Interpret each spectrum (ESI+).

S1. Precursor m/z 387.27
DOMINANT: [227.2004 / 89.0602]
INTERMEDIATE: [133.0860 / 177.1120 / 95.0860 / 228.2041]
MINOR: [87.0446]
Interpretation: Fragments with one fitting formula: 95.0860 C7H11+, 89.0602 C4H9O2+. Often a marker: 89.0602 (polyethylene glycol unit); isomers are possible. No confident formula. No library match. Elutes at 7.0 min.

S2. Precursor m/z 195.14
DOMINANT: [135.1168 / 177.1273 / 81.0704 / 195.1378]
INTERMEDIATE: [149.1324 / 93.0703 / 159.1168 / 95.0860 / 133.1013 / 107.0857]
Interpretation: Fragments with one fitting formula: 133.1013 C10H13+, 107.0857 C8H11+, 95.0860 C7H11+, 93.0703 C7H9+, 81.0704 C6H9+. No confident formula. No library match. Elutes at 7.1 min.

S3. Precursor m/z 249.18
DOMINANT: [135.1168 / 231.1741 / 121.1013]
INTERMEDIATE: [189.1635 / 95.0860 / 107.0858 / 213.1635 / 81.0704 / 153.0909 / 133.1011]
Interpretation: No confident formula. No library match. Elutes at 7.1 min.

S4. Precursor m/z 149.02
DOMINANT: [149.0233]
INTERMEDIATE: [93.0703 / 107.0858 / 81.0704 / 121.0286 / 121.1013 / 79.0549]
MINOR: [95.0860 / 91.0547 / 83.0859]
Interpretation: No confident formula. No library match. Elutes at 7.1 min.

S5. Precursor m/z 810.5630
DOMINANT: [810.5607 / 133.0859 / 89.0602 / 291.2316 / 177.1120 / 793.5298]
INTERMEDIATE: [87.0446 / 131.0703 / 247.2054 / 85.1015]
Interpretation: Fragments with one fitting formula: 89.0602 C4H9O2+, 87.0446 C4H7O2+, 85.1015 C6H13+. Often a marker: 89.0602 (polyethylene glycol unit); isomers are possible. No confident formula. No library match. Elutes at 7.2 min.

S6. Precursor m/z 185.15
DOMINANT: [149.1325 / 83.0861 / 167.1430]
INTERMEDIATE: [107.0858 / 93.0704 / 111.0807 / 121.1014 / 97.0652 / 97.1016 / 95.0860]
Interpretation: No confident formula. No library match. Elutes at 7.2 min.

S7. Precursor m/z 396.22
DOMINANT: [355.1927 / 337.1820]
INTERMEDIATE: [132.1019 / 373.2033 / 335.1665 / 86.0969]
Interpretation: Fragments with one fitting formula: 86.0969 C5H12N+. No confident formula. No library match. Elutes at 7.2 min.

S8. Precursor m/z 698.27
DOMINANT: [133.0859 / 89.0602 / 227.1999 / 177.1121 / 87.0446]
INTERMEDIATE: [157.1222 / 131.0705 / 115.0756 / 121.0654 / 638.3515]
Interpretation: Fragments with one fitting formula: 131.0705 C6H11O3+, 121.0654 C8H9O+, 115.0756 C6H11O2+, 89.0602 C4H9O2+, 87.0446 C4H7O2+. Often a marker: 89.0602 (polyethylene glycol unit); isomers are possible. No confident formula. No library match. Elutes at 7.2 min.

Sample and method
Source: Homo sapiens
Acquired on: Q Exactive
Sample: material: feces; method: Q Exactive
Data set: AMG SeedGrant
